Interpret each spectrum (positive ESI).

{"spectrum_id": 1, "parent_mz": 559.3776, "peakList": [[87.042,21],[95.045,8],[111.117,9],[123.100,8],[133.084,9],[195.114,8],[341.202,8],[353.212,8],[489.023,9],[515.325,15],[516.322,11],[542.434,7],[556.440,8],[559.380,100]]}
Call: Small ions: 111.117 C8H15+. Elutes at 617 s.

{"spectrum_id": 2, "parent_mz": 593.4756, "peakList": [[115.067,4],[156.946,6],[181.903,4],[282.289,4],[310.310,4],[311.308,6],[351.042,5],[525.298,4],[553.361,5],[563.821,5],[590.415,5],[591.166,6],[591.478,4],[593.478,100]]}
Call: Ion formula probably C36H65O6+. This scan alone may not settle the call. Elutes at 614 s.

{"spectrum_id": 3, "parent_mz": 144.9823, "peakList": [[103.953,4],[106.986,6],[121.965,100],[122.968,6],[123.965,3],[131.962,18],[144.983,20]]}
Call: Reads as inorganic or metal-containing ion. Elutes at 598 s.

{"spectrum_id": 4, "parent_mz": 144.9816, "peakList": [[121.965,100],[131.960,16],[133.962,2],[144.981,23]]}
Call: Reads as inorganic or metal-containing ion. Elutes at 608 s.

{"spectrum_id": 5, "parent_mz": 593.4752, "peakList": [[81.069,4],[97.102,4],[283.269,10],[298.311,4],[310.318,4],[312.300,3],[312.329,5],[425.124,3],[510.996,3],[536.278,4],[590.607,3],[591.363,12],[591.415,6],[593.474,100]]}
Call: Ion formula probably C36H65O6+. This scan alone may not settle the call. Elutes at 615 s.

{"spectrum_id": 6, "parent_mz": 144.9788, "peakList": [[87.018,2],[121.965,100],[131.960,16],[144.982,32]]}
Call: Reads as inorganic or metal-containing ion. This scan alone may not settle the call. Elutes at 605 s.

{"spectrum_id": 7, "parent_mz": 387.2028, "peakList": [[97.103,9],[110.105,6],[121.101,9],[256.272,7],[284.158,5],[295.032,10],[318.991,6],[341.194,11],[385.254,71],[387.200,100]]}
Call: Mass differences fit CH2O2 to 341.194. Small ions: 121.101 C9H13+. Elutes at 610 s.

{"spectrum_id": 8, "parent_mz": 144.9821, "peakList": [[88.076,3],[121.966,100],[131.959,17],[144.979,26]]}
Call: Ion formula probably C5H2N2NaS+. This scan alone may not settle the call. Much of the strong signal is not assigned to this ion. Elutes at 597 s.

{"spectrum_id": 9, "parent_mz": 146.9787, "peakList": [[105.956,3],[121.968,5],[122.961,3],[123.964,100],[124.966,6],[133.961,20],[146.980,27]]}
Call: Reads as inorganic or metal-containing ion. Elutes at 608 s.

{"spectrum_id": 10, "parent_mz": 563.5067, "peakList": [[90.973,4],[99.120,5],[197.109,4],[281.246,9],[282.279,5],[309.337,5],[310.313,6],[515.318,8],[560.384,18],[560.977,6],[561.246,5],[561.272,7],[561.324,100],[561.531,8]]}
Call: Composition C36H67O4+; not identified further. This scan alone may not settle the call. Much of the strong signal is not assigned to this ion. Elutes at 618 s.

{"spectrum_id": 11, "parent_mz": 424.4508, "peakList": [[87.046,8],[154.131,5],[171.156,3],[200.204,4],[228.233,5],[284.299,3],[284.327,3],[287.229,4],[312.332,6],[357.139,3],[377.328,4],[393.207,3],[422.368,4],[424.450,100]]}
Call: Ion formula probably C28H58NO+. This scan alone may not settle the call. Elutes at 597 s.

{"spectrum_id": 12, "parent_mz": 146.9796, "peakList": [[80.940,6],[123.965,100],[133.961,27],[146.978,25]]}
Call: Reads as inorganic or metal-containing ion. Elutes at 612 s.

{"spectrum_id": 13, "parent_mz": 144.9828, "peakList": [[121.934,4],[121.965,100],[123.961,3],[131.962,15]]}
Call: Reads as inorganic or metal-containing ion. Elutes at 617 s.

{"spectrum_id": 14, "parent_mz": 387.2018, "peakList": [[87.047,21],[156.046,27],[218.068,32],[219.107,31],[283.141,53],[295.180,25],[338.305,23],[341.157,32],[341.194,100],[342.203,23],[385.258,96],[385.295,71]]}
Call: Mass differences fit CH2O2 to 341.194, C2H6O to 341.157. Elutes at 603 s.

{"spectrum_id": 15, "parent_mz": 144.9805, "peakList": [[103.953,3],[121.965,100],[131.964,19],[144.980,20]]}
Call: Reads as inorganic or metal-containing ion. Elutes at 600 s.

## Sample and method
Organism: Homo sapiens
Mass spectrometer: maXis impact HD
Preparation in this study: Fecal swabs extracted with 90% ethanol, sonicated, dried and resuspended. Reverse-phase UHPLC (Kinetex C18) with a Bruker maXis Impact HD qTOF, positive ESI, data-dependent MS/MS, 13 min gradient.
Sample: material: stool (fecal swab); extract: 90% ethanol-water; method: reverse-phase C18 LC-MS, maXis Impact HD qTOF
Title: American Gut Phase 1 - Metabolomics
MassIVE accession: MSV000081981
